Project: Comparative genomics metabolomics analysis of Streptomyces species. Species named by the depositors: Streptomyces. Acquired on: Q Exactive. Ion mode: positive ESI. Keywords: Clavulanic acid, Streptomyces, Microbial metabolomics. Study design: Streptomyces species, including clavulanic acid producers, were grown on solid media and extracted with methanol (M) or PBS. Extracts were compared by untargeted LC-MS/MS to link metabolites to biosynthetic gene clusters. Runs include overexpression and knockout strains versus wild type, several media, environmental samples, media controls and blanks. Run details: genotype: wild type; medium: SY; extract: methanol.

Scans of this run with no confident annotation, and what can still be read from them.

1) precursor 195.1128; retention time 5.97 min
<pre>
* 70.0658 / 22.5 [C4H8N+ (C6H7NO2 lost)]
* 72.0815 / 18.9 [C4H10N+ (C6H5NO2 lost)]
* 85.0402 / 23.9 [C3H5N2O+ (C7H10O lost)]
* 99.0921 / 44.9 [C5H11N2+ (C5H4O2 lost)]
* 113.0349 / 22.4 [C4H5N2O2+ (C6H10 lost)]
* 127.0867 / 100.0 [C6H11N2O+ (C4H4O lost)]
* 151.0865 / 24.1 [C8H11N2O+ (C2H4O lost)]
* 155.0814 / 18.8 [C7H11N2O2+ (C3H4 lost)]
* 179.0816 / 23.6 [C9H11N2O2+ (CH4 lost)]
* 179.1179 / 15.7
</pre>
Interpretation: Ion formula probably C10H15N2O2+.

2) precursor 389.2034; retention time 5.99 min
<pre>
* 70.0658 / 100.0 [C4H8N+]
* 84.0814 / 80.3 [C5H10N+]
* 86.0970 / 44.8 [C5H12N+]
* 120.0811 / 15.8 [C8H10N+]
* 129.1025 / 25.4 [C6H13N2O+]
* 149.0234 / 51.3 [C8H5O3+]
* 201.1236 / 14.9 [C9H17N2O3+ (C7H12N2O4 lost)]
* 226.1547 / 21.0 [C11H20N3O2+ (C5H9NO5 lost)]
* 244.1659 / 15.0 [C11H22N3O3+ (C5H7NO4 lost)]
* 263.1390 / 39.0 [C14H19N2O3+ (C2H10N2O4 lost)]
</pre>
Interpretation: Ion formula probably C16H29N4O7+. Another ion of the same compound would help confirm this.

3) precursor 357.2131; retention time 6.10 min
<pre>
* 70.0658 / 27.6 [C4H8N+]
* 84.0449 / 8.3 [C4H6NO+]
* 84.0814 / 45.0 [C5H10N+]
* 86.0970 / 13.9 [C5H12N+]
* 116.0709 / 15.4 [C5H10NO2+]
* 126.0915 / 18.4 [C7H12NO+]
* 129.1023 / 11.0 [C6H13N2O+]
* 144.1020 / 100.0 [C7H14NO2+]
* 215.1390 / 18.2 [C10H19N2O3+ (C6H10N2O2 lost)]
* 243.1336 / 20.3 [C11H19N2O4+ (C5H10N2O lost)]
</pre>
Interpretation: C16H29N4O5+; most likely C16H28N4O5 as [M+H]+. No structure assigned.

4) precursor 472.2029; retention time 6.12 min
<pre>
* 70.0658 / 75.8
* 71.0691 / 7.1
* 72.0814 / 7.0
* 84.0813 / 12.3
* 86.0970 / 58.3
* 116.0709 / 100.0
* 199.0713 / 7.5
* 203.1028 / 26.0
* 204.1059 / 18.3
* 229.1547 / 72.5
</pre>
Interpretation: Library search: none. No confident formula. By mass alone: 116.0709 C5H10NO2+, 86.0970 C5H12N+, 84.0813 C5H10N+. Possible markers: 86.0970 (leucine or isoleucine immonium).

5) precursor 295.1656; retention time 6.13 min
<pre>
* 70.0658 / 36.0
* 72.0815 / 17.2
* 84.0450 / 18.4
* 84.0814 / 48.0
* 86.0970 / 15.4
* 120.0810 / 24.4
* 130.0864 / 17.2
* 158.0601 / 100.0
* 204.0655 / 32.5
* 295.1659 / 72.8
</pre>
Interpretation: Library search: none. No confident formula. By mass alone: 130.0864 C6H12NO2+, 120.0810 C8H10N+, 86.0970 C5H12N+, 84.0814 C5H10N+, 84.0450 C4H6NO+. Possible markers: 120.0810 (phenylalanine immonium), 86.0970 (leucine or isoleucine immonium), 84.0814 (lysine or pipecolate immonium).

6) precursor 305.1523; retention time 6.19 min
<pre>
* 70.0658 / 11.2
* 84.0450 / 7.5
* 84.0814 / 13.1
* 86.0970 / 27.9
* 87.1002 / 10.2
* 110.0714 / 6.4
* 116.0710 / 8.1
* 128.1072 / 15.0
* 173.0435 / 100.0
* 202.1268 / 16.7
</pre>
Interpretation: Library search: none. No confident formula. By mass alone: 128.1072 C7H14NO+, 116.0710 C5H10NO2+, 110.0714 C5H8N3+, 86.0970 C5H12N+, 84.0814 C5H10N+, 84.0450 C4H6NO+. Possible markers: 86.0970 (leucine or isoleucine immonium).

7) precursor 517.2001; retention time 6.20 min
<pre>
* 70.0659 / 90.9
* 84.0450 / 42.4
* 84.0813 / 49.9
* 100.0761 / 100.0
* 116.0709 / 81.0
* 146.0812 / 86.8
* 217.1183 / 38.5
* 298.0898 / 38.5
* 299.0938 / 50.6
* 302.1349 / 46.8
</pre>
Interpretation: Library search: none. No confident formula. By mass alone: 146.0812 C6H12NO3+, 116.0709 C5H10NO2+, 100.0761 C5H10NO+, 84.0813 C5H10N+, 84.0450 C4H6NO+. Possible markers: 84.0813 (lysine or pipecolate immonium), 84.0450 (glutamate or glutamine fragment).

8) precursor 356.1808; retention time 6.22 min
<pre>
* 70.0659 / 100.0 [C4H8N+]
* 84.0450 / 20.7 [C4H6NO+]
* 84.0814 / 35.3 [C5H10N+]
* 86.0970 / 98.5 [C5H12N+]
* 116.0709 / 14.3 [C5H10NO2+]
* 129.1025 / 23.8 [C6H13N2O+]
* 131.1180 / 15.4 [C6H15N2O+]
* 132.1021 / 14.3 [C6H14NO2+]
* 209.0919 / 16.9 [C10H13N2O3+ (C6H13NO3 lost)]
* 242.1499 / 19.6 [C11H20N3O3+ (C5H6O3 lost)]
</pre>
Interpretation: Ion formula probably C16H26N3O6+.

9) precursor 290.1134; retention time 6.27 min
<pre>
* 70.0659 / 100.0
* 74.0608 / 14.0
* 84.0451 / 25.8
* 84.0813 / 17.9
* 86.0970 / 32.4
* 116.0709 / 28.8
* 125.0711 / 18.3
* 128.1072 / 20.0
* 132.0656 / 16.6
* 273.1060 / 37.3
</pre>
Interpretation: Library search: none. No confident formula. By mass alone: 132.0656 C5H10NO3+, 125.0711 C6H9N2O+, 116.0709 C5H10NO2+, 86.0970 C5H12N+, 84.0813 C5H10N+. Possible markers: 86.0970 (leucine or isoleucine immonium), 84.0813 (lysine or pipecolate immonium).

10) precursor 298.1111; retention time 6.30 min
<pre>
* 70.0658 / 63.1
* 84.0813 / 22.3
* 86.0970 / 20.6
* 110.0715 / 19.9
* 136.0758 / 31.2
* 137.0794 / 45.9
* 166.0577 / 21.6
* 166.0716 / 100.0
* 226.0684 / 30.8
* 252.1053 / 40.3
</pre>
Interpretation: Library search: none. No confident formula. Precursor loses CH2O2 to 252.1053. By mass alone: 136.0758 C8H10NO+, 110.0715 C5H8N3+, 86.0970 C5H12N+, 84.0813 C5H10N+. Possible markers: 136.0758 (tyrosine immonium), 110.0715 (histidine immonium), 86.0970 (leucine or isoleucine immonium).

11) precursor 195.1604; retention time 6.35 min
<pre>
* 70.0658 / 100.0 [C4H8N+ (C6H11N3 lost)]
* 84.0813 / 2.7
* 89.0602 / 3.9
* 112.0872 / 64.3 [C5H10N3+ (C5H9N lost)]
* 125.0711 / 2.9
* 195.1607 / 14.1 [C10H19N4+ (precursor)]
</pre>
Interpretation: Ion formula probably C10H19N4+.

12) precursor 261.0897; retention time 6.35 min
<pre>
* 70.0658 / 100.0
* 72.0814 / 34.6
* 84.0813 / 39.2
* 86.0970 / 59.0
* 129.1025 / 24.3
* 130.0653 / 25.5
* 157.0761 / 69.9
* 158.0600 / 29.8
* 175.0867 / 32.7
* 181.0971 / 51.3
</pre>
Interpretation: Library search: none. No confident formula. By mass alone: 157.0761 C10H9N2+, 130.0653 C9H8N+, 129.1025 C6H13N2O+, 86.0970 C5H12N+, 84.0813 C5H10N+. Possible markers: 130.0653 (indole methylene), 86.0970 (leucine or isoleucine immonium), 84.0813 (lysine or pipecolate immonium).

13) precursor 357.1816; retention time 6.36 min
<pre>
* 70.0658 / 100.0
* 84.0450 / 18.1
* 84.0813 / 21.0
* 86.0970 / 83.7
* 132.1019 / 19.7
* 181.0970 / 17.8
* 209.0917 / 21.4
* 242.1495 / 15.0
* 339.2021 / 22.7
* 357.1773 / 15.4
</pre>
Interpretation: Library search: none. No confident formula. By mass alone: 132.1019 C6H14NO2+, 86.0970 C5H12N+, 84.0813 C5H10N+, 84.0450 C4H6NO+. Possible markers: 86.0970 (leucine or isoleucine immonium), 84.0813 (lysine or pipecolate immonium), 84.0450 (glutamate or glutamine fragment).

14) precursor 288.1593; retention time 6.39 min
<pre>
* 70.0658 / 87.7 [C4H8N+]
* 72.0814 / 42.4 [C4H10N+]
* 84.0449 / 28.9 [C4H6NO+]
* 84.0814 / 87.6 [C5H10N+]
* 86.0970 / 73.1 [C5H12N+]
* 129.1025 / 58.2
* 132.0446 / 54.0 [C8H6NO+ (C9H16O2 lost)]
* 143.1180 / 33.2
* 146.0602 / 100.0 [C9H8NO+ (C8H14O2 lost)]
* 175.1205 / 28.1
</pre>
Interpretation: C17H22NO3+; most likely C17H21NO3 as [M+H]+. No structure assigned.

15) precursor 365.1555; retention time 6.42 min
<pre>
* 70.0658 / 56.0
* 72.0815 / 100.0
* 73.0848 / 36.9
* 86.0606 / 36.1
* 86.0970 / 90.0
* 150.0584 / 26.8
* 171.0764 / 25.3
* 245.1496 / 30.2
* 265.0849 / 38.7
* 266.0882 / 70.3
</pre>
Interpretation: Tentatively Val-Asp-Met, CSCCC(NC(=O)C(CC(=O)O)NC(=O)C(N)C(C)C)C(=O)O or a related isomer (C14H25N3O6S, [M+H]+). The selected precursor is its M+1 isotope peak.

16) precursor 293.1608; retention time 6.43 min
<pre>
* 70.0659 / 100.0 [C4H8N+]
* 72.0815 / 45.7 [C4H10N+]
* 84.0450 / 39.0 [C4H6NO+]
* 84.0814 / 76.4 [C5H10N+]
* 86.0970 / 66.0 [C5H12N+]
* 110.0715 / 48.0 [C5H8N3+ (C9H13NO3 lost)]
* 120.0810 / 45.2 [C8H10N+ (C6H11N3O3 lost)]
* 197.0535 / 59.9
* 220.1639 / 46.3
* 248.1505 / 88.1
</pre>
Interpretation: Ion formula probably C14H21N4O3+. Another ion of the same compound would help confirm this.

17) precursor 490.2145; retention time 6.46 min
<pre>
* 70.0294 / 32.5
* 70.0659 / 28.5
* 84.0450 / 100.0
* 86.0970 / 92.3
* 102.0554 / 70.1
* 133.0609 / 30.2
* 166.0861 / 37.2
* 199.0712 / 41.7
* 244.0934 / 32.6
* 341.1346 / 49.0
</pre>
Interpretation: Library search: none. No confident formula. By mass alone: 102.0554 C4H8NO2+, 86.0970 C5H12N+, 84.0450 C4H6NO+. Possible markers: 86.0970 (leucine or isoleucine immonium), 84.0450 (glutamate or glutamine fragment).

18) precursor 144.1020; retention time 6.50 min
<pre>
* 71.0498 / 38.7 [C4H7O+ (C3H7NO lost)]
* 72.0451 / 22.0 [C3H6NO+ (C4H8O lost)]
* 86.0970 / 100.0 [C5H12N+ (C2H2O2 lost)]
* 87.0810 / 28.6 [C5H11O+ (C2H3NO lost)]
* 100.0478 / 37.7
* 100.0761 / 30.2 [C5H10NO+ (C2H4O lost)]
* 104.1074 / 55.1
* 118.0653 / 24.0
* 128.0499 / 47.9
* 128.1071 / 47.1
</pre>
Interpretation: Ion formula probably C7H14NO2+.

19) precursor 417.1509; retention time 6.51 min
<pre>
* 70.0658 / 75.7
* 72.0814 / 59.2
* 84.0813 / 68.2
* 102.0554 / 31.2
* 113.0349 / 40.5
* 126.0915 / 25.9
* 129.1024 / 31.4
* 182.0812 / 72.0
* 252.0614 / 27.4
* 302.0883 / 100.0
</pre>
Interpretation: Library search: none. No confident formula. By mass alone: 129.1024 C6H13N2O+, 126.0915 C7H12NO+, 113.0349 C4H5N2O2+, 102.0554 C4H8NO2+, 84.0813 C5H10N+. Possible markers: 84.0813 (lysine or pipecolate immonium).

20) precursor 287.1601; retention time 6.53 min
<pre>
* 70.0658 / 100.0 [C4H8N+]
* 72.0814 / 43.2 [C4H10N+]
* 84.0450 / 31.5 [C4H6NO+]
* 84.0814 / 56.8 [C5H10N+]
* 86.0970 / 85.0 [C5H12N+]
* 112.1124 / 34.8 [C7H14N+ (C6H9NO5 lost)]
* 113.1158 / 37.8
* 116.0708 / 33.6 [C5H10NO2+ (C8H13NO3 lost)]
* 146.0600 / 37.6 [C9H8NO+ (C4H15NO4 lost)]
* 175.1195 / 36.6
</pre>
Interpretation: Ion formula probably C13H23N2O5+.

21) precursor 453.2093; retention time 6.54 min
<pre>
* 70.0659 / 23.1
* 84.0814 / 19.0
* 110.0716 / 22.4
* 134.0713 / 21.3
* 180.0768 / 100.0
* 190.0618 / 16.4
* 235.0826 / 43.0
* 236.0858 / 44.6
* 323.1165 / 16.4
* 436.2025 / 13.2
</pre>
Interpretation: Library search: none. No confident formula. By mass alone: 134.0713 C7H8N3+, 110.0716 C5H8N3+. Possible markers: 110.0716 (histidine immonium).

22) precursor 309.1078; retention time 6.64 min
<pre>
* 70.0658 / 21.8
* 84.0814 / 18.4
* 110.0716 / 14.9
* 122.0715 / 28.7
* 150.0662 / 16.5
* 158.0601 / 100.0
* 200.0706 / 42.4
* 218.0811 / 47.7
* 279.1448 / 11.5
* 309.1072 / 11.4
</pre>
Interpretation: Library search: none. Candidate ion formulas, none certain: C14H17N2O6+, score 0.91. Top candidate: [M+H]+ of C14H16N2O6. Under C14H17N2O6+: assigned ions: 218.0811 C12H12NO3+, 200.0706 C12H10NO2+, 158.0601 C10H8NO+, 84.0814 C5H10N+, 70.0658 C4H8N+.

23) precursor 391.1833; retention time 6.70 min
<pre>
* 70.0659 / 86.5 [C4H8N+]
* 84.0450 / 28.5 [C4H6NO+]
* 84.0814 / 47.5 [C5H10N+]
* 86.0970 / 100.0 [C5H12N+]
* 129.1025 / 23.6 [C6H13N2O+]
* 132.1018 / 28.7 [C6H14NO2+]
* 147.1132 / 20.4 [C6H15N2O2+]
* 149.0234 / 89.1 [C8H5O3+]
* 189.1237 / 18.6 [C8H17N2O3+]
* 242.1144 / 19.9 [C10H16N3O4+ (C5H11NO4 lost)]
</pre>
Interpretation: C15H27N4O8+; most likely C15H26N4O8 as [M+H]+. No structure assigned.
Possible structures for C15H26N4O8 [M+H]+ (probability): CCC(C)C(NC(=O)CNC(=O)C(CC(=O)O)NC(=O)C(N)CO)C(=O)O (in silico): 0.07 | CC(C)CC(NC(=O)CNC(=O)C(CC(=O)O)NC(=O)C(N)CO)C(=O)O (in silico): 0.03 | none of these: 0.90

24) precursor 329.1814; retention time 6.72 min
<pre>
* 70.0294 / 33.7 [C3H4NO+]
* 70.0658 / 67.3 [C4H8N+]
* 72.0815 / 50.7 [C4H10N+]
* 84.0813 / 32.4 [C5H10N+]
* 86.0970 / 100.0 [C5H12N+]
* 116.0708 / 35.2 [C5H10NO2+]
* 170.0920 / 71.1 [C7H12N3O2+ (C7H13NO3 lost)]
* 171.0765 / 48.5 [C7H11N2O3+ (C7H14N2O2 lost)]
* 187.1271 / 30.4
* 284.1606 / 44.9 [C13H22N3O4+ (CH3NO lost)]
</pre>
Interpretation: Ion formula probably C14H25N4O5+. This scan alone may not settle the call.

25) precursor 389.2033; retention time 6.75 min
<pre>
* 70.0658 / 87.0 [C4H8N+]
* 72.0815 / 21.6 [C4H10N+]
* 84.0450 / 28.5 [C4H6NO+]
* 84.0813 / 46.5 [C5H10N+]
* 86.0970 / 100.0 [C5H12N+]
* 129.1024 / 18.2 [C6H13N2O+]
* 132.1021 / 23.7 [C6H14NO2+]
* 149.0234 / 82.4 [C8H5O3+]
* 242.1143 / 28.6 [C10H16N3O4+ (C6H13NO3 lost)]
* 244.1645 / 19.4
</pre>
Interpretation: Ion formula probably C16H29N4O7+. Another ion of the same compound would help confirm this.

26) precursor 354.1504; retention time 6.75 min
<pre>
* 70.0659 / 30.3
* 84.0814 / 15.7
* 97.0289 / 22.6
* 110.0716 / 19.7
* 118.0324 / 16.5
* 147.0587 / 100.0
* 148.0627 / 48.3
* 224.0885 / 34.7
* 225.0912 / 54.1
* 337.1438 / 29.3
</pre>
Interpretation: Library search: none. No confident formula. By mass alone: 110.0716 C5H8N3+, 97.0289 C5H5O2+, 84.0814 C5H10N+. Possible markers: 110.0716 (histidine immonium), 84.0814 (lysine or pipecolate immonium).

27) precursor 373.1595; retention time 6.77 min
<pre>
* 70.0658 / 32.0 [C4H8N+]
* 72.0815 / 49.8 [C4H10N+]
* 84.0449 / 37.1 [C4H6NO+]
* 84.0813 / 24.4 [C5H10N+]
* 97.0289 / 62.0 [C5H5O2+]
* 118.0865 / 33.5 [C5H12NO2+]
* 183.1128 / 64.4 [C9H15N2O2+ (C7H10O6 lost)]
* 192.0655 / 74.9 [C10H10NO3+ (C6H15NO5 lost)]
* 229.1183 / 100.0 [C10H17N2O4+ (C6H8O4 lost)]
* 337.1392 / 33.0 [C16H21N2O6+ (2 H2O lost)]
</pre>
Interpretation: Ion formula probably C16H25N2O8+.

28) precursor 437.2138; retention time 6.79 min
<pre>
* 70.0658 / 20.8 [C4H8N+]
* 86.0065 / 8.5
* 110.0716 / 13.2 [C5H8N3+]
* 189.0770 / 14.7
* 190.0611 / 27.0 [C9H8N3O2+]
* 217.0718 / 17.6
* 235.0826 / 100.0 [C10H11N4O3+]
* 320.1721 / 16.8 [C15H22N5O3+ (C4H7NO3 lost)]
* 348.1664 / 19.7 [C16H22N5O4+ (C3H7NO2 lost)]
* 437.2135 / 50.7 [C19H29N6O6+ (precursor)]
</pre>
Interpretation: Ion formula probably C19H29N6O6+.

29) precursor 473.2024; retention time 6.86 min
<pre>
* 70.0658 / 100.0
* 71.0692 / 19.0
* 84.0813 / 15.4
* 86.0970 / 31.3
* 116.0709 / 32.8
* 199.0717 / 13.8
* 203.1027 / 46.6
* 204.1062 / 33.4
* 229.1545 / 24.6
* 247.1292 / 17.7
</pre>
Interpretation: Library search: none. No confident formula. By mass alone: 116.0709 C5H10NO2+, 86.0970 C5H12N+, 84.0813 C5H10N+. Possible markers: 86.0970 (leucine or isoleucine immonium), 84.0813 (lysine or pipecolate immonium).

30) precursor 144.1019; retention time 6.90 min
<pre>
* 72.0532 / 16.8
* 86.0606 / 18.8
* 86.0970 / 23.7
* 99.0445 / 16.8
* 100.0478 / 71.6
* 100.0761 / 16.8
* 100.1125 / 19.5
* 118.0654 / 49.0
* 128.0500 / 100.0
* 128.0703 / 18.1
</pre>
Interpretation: Composition C7H14NO2+; not identified further. Much of the strong signal is not assigned to this ion.

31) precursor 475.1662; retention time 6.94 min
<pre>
* 70.0659 / 14.3 [C4H8N+]
* 84.0450 / 100.0 [C4H6NO+]
* 86.0971 / 16.4 [C5H12N+]
* 102.0554 / 98.4 [C4H8NO2+]
* 126.0552 / 14.7 [C6H8NO2+]
* 130.0501 / 46.9 [C5H8NO3+]
* 148.0605 / 47.5 [C5H10NO4+]
* 241.0819 / 27.0 [C10H13N2O5+]
* 249.0846 / 26.9
* 259.0924 / 26.5 [C10H15N2O6+]
</pre>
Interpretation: C18H27N4O11+; most likely C18H26N4O11 as [M+H]+. No structure assigned.

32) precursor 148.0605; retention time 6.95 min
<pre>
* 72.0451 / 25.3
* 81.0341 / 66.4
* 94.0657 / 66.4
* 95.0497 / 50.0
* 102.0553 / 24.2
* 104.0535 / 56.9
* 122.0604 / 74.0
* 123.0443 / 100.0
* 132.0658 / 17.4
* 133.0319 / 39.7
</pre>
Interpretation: C5H10NO4+; most likely C5H9NO4 as [M+H]+. No structure assigned. Much of the strong signal is not assigned to this ion.

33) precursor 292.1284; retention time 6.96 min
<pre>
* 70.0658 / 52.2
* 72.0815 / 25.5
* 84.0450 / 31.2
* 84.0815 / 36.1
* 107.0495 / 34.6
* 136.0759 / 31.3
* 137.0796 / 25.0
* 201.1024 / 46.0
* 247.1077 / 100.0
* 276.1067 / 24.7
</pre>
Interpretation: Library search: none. No confident formula. Precursor loses CH3NO to 247.1077. By mass alone: 136.0759 C8H10NO+, 107.0495 C7H7O+, 84.0450 C4H6NO+. Possible markers: 136.0759 (tyrosine immonium), 84.0450 (glutamate or glutamine fragment).

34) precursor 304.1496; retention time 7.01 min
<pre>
* 70.0659 / 100.0 [C4H8N+]
* 84.0450 / 21.4 [C4H6NO+]
* 84.0814 / 40.3 [C5H10N+]
* 86.0970 / 94.3 [C5H12N+]
* 87.1003 / 46.0
* 110.0717 / 48.1 [C5H8N3+ (C7H14O6 lost)]
* 116.0709 / 30.3 [C5H10NO2+ (C7H12N2O4 lost)]
* 132.1023 / 22.3 [C6H14NO2+ (C6H8N2O4 lost)]
* 202.1269 / 46.5
* 208.0968 / 56.4 [C11H14NO3+ (CH8N2O3 lost)]
</pre>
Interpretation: C12H22N3O6+; most likely C12H21N3O6 as [M+H]+. No structure assigned. This scan alone may not settle the call.
